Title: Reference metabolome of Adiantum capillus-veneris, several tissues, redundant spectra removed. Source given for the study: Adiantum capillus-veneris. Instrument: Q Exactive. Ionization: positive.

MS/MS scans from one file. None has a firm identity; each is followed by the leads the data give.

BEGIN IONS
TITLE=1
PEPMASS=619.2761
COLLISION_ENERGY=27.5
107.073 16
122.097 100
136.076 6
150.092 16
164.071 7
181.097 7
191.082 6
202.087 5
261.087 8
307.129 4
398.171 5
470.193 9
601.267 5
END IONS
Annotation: C33H39N4O8+; most likely C33H38N4O8 as [M+H]+. No structure assigned.
Peaks: 107.073: C7H9N+•; 122.097: C8H12N+; 136.076: C8H10NO+; 150.092: C9H12NO+; 164.071: C9H10NO2+; 181.097: C9H13N2O2+; 191.082: C10H11N2O2+; 202.087: C12H12NO2+; 261.087: C13H13N2O4+; 307.129: C15H19N2O5+; 398.171: C21H24N3O5+; 470.193: C24H28N3O7+; 601.267: C33H37N4O7+

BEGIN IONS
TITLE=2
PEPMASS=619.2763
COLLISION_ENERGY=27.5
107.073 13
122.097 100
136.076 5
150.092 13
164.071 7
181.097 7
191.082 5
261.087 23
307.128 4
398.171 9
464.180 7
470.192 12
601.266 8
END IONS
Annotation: C33H39N4O8+; most likely C33H38N4O8 as [M+H]+. No structure assigned.
Peaks: 107.073: C7H9N+•; 122.097: C8H12N+; 136.076: C8H10NO+; 150.092: C9H12NO+; 164.071: C9H10NO2+; 181.097: C9H13N2O2+; 191.082: C10H11N2O2+; 261.087: C13H13N2O4+; 398.171: C21H24N3O5+; 470.192: C24H28N3O7+; 601.266: C33H37N4O7+

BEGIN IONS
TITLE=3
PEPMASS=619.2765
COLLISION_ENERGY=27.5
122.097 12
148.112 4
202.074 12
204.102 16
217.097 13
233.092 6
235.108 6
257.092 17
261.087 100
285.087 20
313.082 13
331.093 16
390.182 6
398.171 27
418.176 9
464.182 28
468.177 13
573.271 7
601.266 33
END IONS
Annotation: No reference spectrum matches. Tentative formulas, best first: C33H39N4O8+, score 0.42. Fragments with one fitting formula: 122.097 C8H12N+.

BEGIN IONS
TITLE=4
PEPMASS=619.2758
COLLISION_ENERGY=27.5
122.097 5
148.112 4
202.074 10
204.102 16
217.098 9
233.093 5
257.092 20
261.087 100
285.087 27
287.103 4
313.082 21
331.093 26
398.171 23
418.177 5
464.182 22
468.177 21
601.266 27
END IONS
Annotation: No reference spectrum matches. Formula: undetermined. Losses from the precursor: H2O to 601.266. Fragments with one fitting formula: 122.097 C8H12N+.

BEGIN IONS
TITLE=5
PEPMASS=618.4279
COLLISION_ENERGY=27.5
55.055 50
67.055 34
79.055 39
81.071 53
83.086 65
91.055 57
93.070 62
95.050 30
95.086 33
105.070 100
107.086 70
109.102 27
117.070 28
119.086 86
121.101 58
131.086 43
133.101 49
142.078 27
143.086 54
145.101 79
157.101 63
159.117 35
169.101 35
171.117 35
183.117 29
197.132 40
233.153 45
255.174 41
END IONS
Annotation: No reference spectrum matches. Tentative formulas, best first: C36H61NO5P+, score 0.12. Fragments with one fitting formula: 171.117 C13H15+, 169.101 C13H13+, 159.117 C12H15+, 157.101 C12H13+, 145.101 C11H13+, 143.086 C11H11+, 133.101 C10H13+, 131.086 C10H11+, 121.101 C9H13+, 119.086 C9H11+, 117.070 C9H9+, 109.102 C8H13+, 107.086 C8H11+, 105.070 C8H9+, 95.086 C7H11+, 95.050 C6H7O+, 93.070 C7H9+, 91.055 C7H7+, 83.086 C6H11+. Commonly read as 91.055 (benzyl or tropylium), though other structures fit.

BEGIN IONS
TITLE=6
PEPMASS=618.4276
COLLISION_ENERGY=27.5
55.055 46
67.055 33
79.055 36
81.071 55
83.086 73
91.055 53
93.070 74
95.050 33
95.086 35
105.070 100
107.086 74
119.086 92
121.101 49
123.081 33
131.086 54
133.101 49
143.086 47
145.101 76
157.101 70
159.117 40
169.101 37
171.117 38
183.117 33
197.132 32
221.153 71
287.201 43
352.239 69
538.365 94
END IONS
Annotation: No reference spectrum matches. Formula: undetermined. Fragments with one fitting formula: 171.117 C13H15+, 169.101 C13H13+, 159.117 C12H15+, 157.101 C12H13+, 145.101 C11H13+, 143.086 C11H11+, 133.101 C10H13+, 131.086 C10H11+, 123.081 C8H11O+, 121.101 C9H13+, 119.086 C9H11+, 107.086 C8H11+, 105.070 C8H9+, 95.086 C7H11+, 95.050 C6H7O+, 93.070 C7H9+, 91.055 C7H7+, 83.086 C6H11+. Commonly read as 91.055 (benzyl or tropylium), though other structures fit.

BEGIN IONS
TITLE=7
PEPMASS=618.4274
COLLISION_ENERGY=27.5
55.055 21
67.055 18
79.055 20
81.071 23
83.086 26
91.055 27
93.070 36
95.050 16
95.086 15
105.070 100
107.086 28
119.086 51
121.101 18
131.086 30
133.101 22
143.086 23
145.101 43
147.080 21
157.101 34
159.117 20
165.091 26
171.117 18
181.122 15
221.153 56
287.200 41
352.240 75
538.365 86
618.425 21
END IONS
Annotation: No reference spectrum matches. Formula: undetermined. Fragments with one fitting formula: 171.117 C13H15+, 159.117 C12H15+, 157.101 C12H13+, 147.080 C10H11O+, 145.101 C11H13+, 143.086 C11H11+, 133.101 C10H13+, 131.086 C10H11+, 121.101 C9H13+, 119.086 C9H11+, 107.086 C8H11+, 105.070 C8H9+, 95.086 C7H11+, 95.050 C6H7O+, 93.070 C7H9+, 91.055 C7H7+, 83.086 C6H11+, 81.071 C6H9+, 79.055 C6H7+. Commonly read as 91.055 (benzyl or tropylium), though other structures fit.

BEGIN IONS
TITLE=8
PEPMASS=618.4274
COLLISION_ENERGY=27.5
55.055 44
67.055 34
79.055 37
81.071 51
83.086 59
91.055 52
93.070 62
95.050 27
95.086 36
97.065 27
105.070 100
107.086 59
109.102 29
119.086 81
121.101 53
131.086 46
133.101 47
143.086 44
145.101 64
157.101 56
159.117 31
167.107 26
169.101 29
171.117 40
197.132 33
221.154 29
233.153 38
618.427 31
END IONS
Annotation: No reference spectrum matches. Formula: undetermined. Fragments with one fitting formula: 171.117 C13H15+, 169.101 C13H13+, 159.117 C12H15+, 157.101 C12H13+, 145.101 C11H13+, 143.086 C11H11+, 133.101 C10H13+, 131.086 C10H11+, 121.101 C9H13+, 119.086 C9H11+, 109.102 C8H13+, 107.086 C8H11+, 105.070 C8H9+, 97.065 C6H9O+, 95.086 C7H11+, 95.050 C6H7O+, 93.070 C7H9+, 91.055 C7H7+. Commonly read as 91.055 (benzyl or tropylium), though other structures fit.

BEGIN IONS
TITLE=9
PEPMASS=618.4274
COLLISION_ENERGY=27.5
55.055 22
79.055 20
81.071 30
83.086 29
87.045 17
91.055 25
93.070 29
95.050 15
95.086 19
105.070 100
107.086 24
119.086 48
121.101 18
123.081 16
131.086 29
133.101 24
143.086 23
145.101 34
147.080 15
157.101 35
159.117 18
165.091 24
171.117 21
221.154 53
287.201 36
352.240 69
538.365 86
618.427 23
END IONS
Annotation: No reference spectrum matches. Formula: undetermined. Fragments with one fitting formula: 159.117 C12H15+, 157.101 C12H13+, 147.080 C10H11O+, 145.101 C11H13+, 143.086 C11H11+, 133.101 C10H13+, 131.086 C10H11+, 123.081 C8H11O+, 121.101 C9H13+, 119.086 C9H11+, 107.086 C8H11+, 105.070 C8H9+, 95.086 C7H11+, 95.050 C6H7O+, 93.070 C7H9+, 91.055 C7H7+. Commonly read as 91.055 (benzyl or tropylium), though other structures fit.

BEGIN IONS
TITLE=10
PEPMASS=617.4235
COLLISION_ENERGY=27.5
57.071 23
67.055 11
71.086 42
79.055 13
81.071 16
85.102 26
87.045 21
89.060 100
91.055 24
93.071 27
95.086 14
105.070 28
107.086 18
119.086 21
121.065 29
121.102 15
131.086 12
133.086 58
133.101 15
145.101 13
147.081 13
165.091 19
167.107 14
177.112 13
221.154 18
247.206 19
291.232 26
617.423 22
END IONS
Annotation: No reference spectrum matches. Formula: undetermined. Fragments with one fitting formula: 165.091 C10H13O2+, 145.101 C11H13+, 133.101 C10H13+, 133.086 C6H13O3+, 131.086 C10H11+, 121.102 C9H13+, 121.065 C8H9O+, 119.086 C9H11+, 107.086 C8H11+, 105.070 C8H9+, 95.086 C7H11+, 93.071 C7H9+, 91.055 C7H7+, 89.060 C4H9O2+, 85.102 C6H13+. Commonly read as 133.086 (polyethylene glycol unit), 91.055 (benzyl or tropylium), 89.060 (polyethylene glycol unit), though other structures fit.

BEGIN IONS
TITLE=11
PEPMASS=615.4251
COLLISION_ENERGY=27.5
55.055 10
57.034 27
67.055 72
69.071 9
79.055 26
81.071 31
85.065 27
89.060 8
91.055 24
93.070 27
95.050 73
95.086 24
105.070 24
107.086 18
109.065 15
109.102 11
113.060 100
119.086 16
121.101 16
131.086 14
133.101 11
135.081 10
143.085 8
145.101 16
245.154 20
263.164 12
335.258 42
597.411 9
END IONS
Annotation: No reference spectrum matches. Formula: undetermined. Fragments with one fitting formula: 145.101 C11H13+, 135.081 C9H11O+, 133.101 C10H13+, 131.086 C10H11+, 121.101 C9H13+, 119.086 C9H11+, 113.060 C6H9O2+, 109.102 C8H13+, 109.065 C7H9O+, 107.086 C8H11+, 105.070 C8H9+, 95.086 C7H11+, 95.050 C6H7O+, 93.070 C7H9+, 91.055 C7H7+, 89.060 C4H9O2+, 85.065 C5H9O+. Commonly read as 91.055 (benzyl or tropylium), though other structures fit.

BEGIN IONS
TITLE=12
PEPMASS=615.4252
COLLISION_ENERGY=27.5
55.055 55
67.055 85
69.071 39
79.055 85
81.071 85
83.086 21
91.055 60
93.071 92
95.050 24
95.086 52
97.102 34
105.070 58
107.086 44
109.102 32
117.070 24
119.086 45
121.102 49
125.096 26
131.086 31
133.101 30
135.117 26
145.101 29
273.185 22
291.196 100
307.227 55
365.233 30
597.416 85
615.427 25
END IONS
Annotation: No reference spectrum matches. Formula: undetermined. Losses from the precursor: H2O to 597.416. Fragments with one fitting formula: 145.101 C11H13+, 135.117 C10H15+, 133.101 C10H13+, 131.086 C10H11+, 125.096 C8H13O+, 121.102 C9H13+, 119.086 C9H11+, 117.070 C9H9+, 109.102 C8H13+, 107.086 C8H11+, 105.070 C8H9+, 97.102 C7H13+, 95.086 C7H11+, 95.050 C6H7O+, 93.071 C7H9+, 91.055 C7H7+. Commonly read as 91.055 (benzyl or tropylium), though other structures fit.

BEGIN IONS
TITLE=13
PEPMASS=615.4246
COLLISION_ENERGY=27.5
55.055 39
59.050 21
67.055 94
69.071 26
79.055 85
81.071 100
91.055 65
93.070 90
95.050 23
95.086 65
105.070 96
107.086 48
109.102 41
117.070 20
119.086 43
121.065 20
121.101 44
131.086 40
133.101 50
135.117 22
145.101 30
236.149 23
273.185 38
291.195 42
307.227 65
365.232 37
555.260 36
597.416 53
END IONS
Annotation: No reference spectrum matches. Formula: undetermined. Losses from the precursor: H2O to 597.416. Fragments with one fitting formula: 145.101 C11H13+, 135.117 C10H15+, 133.101 C10H13+, 131.086 C10H11+, 121.101 C9H13+, 121.065 C8H9O+, 119.086 C9H11+, 117.070 C9H9+, 109.102 C8H13+, 107.086 C8H11+, 105.070 C8H9+, 95.086 C7H11+, 95.050 C6H7O+, 93.070 C7H9+, 91.055 C7H7+. Commonly read as 91.055 (benzyl or tropylium), though other structures fit.

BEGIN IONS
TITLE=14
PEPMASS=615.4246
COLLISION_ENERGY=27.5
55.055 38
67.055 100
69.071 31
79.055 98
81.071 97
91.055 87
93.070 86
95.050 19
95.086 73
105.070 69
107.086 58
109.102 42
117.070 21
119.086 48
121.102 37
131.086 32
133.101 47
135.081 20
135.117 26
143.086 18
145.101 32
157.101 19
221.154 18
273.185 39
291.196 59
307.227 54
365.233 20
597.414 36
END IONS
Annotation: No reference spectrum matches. Formula: undetermined. Losses from the precursor: H2O to 597.414. Fragments with one fitting formula: 157.101 C12H13+, 145.101 C11H13+, 143.086 C11H11+, 135.117 C10H15+, 135.081 C9H11O+, 133.101 C10H13+, 131.086 C10H11+, 121.102 C9H13+, 119.086 C9H11+, 117.070 C9H9+, 109.102 C8H13+, 107.086 C8H11+, 105.070 C8H9+, 95.086 C7H11+, 93.070 C7H9+, 91.055 C7H7+, 81.071 C6H9+. Commonly read as 91.055 (benzyl or tropylium), though other structures fit.

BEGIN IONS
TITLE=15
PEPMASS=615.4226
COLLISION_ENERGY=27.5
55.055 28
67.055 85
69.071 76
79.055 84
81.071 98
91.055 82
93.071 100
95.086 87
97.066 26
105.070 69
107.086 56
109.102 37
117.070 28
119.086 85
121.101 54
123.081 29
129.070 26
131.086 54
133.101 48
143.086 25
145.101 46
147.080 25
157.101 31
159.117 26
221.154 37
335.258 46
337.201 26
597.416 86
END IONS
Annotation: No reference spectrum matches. Formula: undetermined. Fragments with one fitting formula: 159.117 C12H15+, 157.101 C12H13+, 145.101 C11H13+, 143.086 C11H11+, 133.101 C10H13+, 131.086 C10H11+, 129.070 C10H9+, 123.081 C8H11O+, 121.101 C9H13+, 119.086 C9H11+, 117.070 C9H9+, 109.102 C8H13+, 107.086 C8H11+, 105.070 C8H9+, 95.086 C7H11+, 93.071 C7H9+, 91.055 C7H7+. Commonly read as 91.055 (benzyl or tropylium), though other structures fit.

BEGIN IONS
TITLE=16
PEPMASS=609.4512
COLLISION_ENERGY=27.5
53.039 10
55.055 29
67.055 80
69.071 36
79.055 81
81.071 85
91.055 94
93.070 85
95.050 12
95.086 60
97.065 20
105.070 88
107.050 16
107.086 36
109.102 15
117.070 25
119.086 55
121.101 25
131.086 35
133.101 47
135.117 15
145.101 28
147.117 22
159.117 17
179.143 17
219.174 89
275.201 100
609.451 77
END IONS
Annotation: Best ion formula, uncertain: C39H61O5+.
Peaks: 53.039: C4H5+; 55.055: C4H7+; 67.055: C5H7+; 69.071: C5H9+; 79.055: C6H7+; 81.071: C6H9+; 91.055: C7H7+; 93.070: C7H9+; 95.050: C6H7O+; 95.086: C7H11+; 97.065: C6H9O+; 105.070: C8H9+; 107.050: C7H7O+; 107.086: C8H11+; 109.102: C8H13+; 117.070: C9H9+; 119.086: C9H11+; 121.101: C9H13+; 131.086: C10H11+; 133.101: C10H13+; 135.117: C10H15+; 145.101: C11H13+; 147.117: C11H15+; 159.117: C12H15+; 179.143: C12H19O+; 219.174: C15H23O+; 275.201: C18H27O2+; 609.451: precursor

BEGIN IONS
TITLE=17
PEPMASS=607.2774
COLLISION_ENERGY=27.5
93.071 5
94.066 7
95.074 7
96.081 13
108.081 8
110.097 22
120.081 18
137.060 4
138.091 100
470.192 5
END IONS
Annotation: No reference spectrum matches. Formula: undetermined. Fragments with one fitting formula: 138.091 C8H12NO+, 120.081 C8H10N+, 110.097 C7H12N+, 108.081 C7H10N+, 96.081 C6H10N+, 94.066 C6H8N+, 93.071 C7H9+. Commonly read as 120.081 (phenylalanine immonium), though other structures fit.

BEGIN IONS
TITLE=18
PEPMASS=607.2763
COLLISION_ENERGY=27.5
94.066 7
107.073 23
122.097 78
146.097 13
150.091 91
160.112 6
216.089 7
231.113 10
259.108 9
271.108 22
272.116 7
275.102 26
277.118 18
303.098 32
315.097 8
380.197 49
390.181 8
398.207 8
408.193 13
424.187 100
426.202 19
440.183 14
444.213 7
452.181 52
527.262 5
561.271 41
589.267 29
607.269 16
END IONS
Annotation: Best ion formula, uncertain: C32H39N4O8+.
Peaks: 94.066: C6H8N+; 107.073: C7H9N+•; 122.097: C8H12N+; 146.097: C10H12N+; 150.091: C9H12NO+; 160.112: C11H14N+; 231.113: C13H15N2O2+; 259.108: C14H15N2O3+; 271.108: C15H15N2O3+; 275.102: C14H15N2O4+; 277.118: C14H17N2O4+; 303.098: C15H15N2O5+; 380.197: C22H26N3O3+; 390.181: C23H24N3O3+; 398.207: C22H28N3O4+; 408.193: C23H26N3O4+; 424.187: C23H26N3O5+; 426.202: C20H30N2O8+•; 440.183: C23H26N3O6+; 444.213: C23H30N3O6+; 452.181: C24H26N3O6+; 561.271: C31H37N4O6+; 589.267: C32H37N4O7+

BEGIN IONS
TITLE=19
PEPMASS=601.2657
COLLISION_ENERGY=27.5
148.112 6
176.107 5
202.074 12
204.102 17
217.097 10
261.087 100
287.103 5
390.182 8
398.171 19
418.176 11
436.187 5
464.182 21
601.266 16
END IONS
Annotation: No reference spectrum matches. Tentative formulas, best first: C33H37N4O7+, score 0.21. Fragments with one fitting formula: 148.112 C10H14N+.
